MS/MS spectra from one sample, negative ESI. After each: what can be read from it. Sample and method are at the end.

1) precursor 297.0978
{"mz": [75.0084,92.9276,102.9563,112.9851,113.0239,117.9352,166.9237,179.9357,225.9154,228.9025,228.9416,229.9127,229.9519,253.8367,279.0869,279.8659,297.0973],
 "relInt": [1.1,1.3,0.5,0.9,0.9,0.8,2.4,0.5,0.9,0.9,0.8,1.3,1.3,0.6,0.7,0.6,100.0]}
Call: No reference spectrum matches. No formula scored well. Losses from the precursor: H2O to 279.0869. By mass alone: 113.0239 C5H5O3-, 75.0084 C2H3O3-. Collision energy 10.

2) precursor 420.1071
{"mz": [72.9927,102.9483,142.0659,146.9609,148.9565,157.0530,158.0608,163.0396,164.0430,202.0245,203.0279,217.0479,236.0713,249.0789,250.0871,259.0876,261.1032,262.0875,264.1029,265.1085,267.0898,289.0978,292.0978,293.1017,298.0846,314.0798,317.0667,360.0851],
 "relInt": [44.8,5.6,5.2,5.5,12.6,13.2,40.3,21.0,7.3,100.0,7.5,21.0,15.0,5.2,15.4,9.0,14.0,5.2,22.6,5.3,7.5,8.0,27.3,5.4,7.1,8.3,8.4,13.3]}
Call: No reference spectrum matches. No formula scored well. Losses from the precursor: C2H4O2 to 360.0851. By mass alone: 142.0659 C10H8N-, 72.9927 C2HO3-. Collision energy 50.

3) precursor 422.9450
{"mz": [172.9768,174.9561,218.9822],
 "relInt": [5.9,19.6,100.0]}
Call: Reads as inorganic or metal-containing ion. Confidence 0.80. Collision energy 30.

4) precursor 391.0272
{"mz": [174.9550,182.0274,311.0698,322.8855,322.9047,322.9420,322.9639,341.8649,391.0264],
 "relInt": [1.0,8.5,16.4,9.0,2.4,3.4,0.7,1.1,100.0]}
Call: Ion formula probably C13H15N2O8S2-. Class: Carboxylic acids and derivatives. Confidence 0.53. Collision energy 10.
Chance of each structure for C13H16N2O8S2 [M-H]-: CC(=O)Nc1ccc(OS(=O)(=O)O)c(SCC(NC(C)=O)C(=O)O)c1 (in silico), p=0.08; Epithienamycin E, CC(=O)NC=CSC1=C(C(=O)O)N2C(=O)C(C(C)OS(=O)(=O)O)C2C1, p=0.07; not listed, p=0.85
Peak assignments: 174.9550 = CH3O8S-; 182.0274 = C8H8NO2S-; 311.0698 = C13H15N2O5S-; 322.9639 = C8H7N2O8S2-; 391.0264 = C13H15N2O8S2- precursor

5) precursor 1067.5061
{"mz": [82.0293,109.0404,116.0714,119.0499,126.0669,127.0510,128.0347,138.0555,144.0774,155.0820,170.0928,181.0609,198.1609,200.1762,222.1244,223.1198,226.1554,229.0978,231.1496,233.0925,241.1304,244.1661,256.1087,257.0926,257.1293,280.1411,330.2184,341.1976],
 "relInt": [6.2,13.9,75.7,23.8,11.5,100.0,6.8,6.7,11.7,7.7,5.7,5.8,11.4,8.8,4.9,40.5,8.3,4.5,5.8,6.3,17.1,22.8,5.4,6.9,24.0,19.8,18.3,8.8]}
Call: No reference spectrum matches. No formula scored well. By mass alone: 170.0928 C7H12N3O2-, 144.0774 C5H10N3O2-, 138.0555 C7H8NO2-, 128.0347 C5H6NO3-, 127.0510 C5H7N2O2-, 126.0669 C5H8N3O-, 116.0714 C5H10NO2-, 109.0404 C5H5N2O-, 82.0293 C4H4NO-. Collision energy 50.

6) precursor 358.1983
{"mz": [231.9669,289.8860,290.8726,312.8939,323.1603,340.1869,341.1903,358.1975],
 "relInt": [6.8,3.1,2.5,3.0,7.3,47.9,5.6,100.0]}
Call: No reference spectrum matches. Candidate ion formulas, none certain: C16H28N3O6-, score 0.63. The first would be C16H29N3O6 as [M-H]-. Assuming C16H28N3O6-: fragment formulas: 340.1869 C16H26N3O5-, 323.1603 C16H23N2O5-. Losses from the precursor: H2O to 340.1869, H2O + NH3 to 323.1603. Collision energy 10.

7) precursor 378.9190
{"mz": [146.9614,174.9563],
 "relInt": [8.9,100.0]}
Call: Reads as inorganic or metal-containing ion. Confidence 0.80. Collision energy 30.

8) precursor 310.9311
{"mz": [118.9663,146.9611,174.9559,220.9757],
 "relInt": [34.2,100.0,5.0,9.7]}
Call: Reads as inorganic or metal-containing ion. This scan alone may not settle the call. Confidence 0.78. Collision energy 50.

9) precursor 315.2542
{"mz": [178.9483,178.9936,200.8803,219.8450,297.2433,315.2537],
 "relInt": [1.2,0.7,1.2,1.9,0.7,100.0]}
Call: Ion C18H35O4-, likely [M-H]- of C18H36O4; structure open. Collision energy 20.

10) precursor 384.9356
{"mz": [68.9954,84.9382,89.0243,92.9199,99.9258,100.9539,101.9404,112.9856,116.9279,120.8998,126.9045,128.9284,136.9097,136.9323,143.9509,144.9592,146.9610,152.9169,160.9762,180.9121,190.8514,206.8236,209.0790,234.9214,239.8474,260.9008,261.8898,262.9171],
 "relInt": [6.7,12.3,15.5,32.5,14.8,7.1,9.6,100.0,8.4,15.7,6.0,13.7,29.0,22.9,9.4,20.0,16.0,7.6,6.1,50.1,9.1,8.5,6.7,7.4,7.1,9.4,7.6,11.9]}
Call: Reads as inorganic or metal-containing ion. Confidence 0.65. Collision energy 50.

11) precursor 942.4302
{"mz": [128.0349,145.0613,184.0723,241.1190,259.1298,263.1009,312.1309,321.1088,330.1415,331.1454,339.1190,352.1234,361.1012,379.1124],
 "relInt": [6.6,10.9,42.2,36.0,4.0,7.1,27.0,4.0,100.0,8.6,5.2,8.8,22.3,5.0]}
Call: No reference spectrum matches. No formula scored well. By mass alone: 145.0613 C5H9N2O3-, 128.0349 C5H6NO3-. Collision energy 30.

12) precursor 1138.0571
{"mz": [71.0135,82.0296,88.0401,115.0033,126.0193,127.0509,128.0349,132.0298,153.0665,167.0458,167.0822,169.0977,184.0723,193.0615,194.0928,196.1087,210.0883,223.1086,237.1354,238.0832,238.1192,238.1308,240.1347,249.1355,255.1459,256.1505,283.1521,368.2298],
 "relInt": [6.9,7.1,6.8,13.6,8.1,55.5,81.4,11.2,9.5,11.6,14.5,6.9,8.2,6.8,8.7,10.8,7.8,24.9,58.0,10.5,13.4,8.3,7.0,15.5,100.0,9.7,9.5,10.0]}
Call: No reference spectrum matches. No formula scored well. By mass alone: 169.0977 C8H13N2O2-, 167.0822 C8H11N2O2-, 153.0665 C7H9N2O2-, 128.0349 C5H6NO3-, 127.0509 C5H7N2O2-, 126.0193 C5H4NO3-, 115.0033 C4H3O4-, 88.0401 C3H6NO2-, 82.0296 C4H4NO-, 71.0135 C3H3O2-. Collision energy 50.

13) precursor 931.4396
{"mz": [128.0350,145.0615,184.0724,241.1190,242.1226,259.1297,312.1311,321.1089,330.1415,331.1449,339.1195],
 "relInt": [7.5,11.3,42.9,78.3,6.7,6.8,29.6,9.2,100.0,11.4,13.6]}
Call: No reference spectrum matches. No formula scored well. By mass alone: 145.0615 C5H9N2O3-, 128.0350 C5H6NO3-. Collision energy 30.

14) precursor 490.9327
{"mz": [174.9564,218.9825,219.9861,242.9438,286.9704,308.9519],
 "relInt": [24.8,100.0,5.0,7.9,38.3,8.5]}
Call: Reads as inorganic or metal-containing ion. Confidence 0.80. Collision energy 25.

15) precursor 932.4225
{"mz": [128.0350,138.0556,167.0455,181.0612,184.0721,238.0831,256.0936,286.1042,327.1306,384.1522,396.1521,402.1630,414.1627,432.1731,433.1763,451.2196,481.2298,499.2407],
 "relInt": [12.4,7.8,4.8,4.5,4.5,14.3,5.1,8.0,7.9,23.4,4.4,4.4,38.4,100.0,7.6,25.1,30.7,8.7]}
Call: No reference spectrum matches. No formula scored well. By mass alone: 138.0556 C7H8NO2-, 128.0350 C5H6NO3-. Collision energy 30.

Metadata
Organism listed for the study: Homo sapiens
Title: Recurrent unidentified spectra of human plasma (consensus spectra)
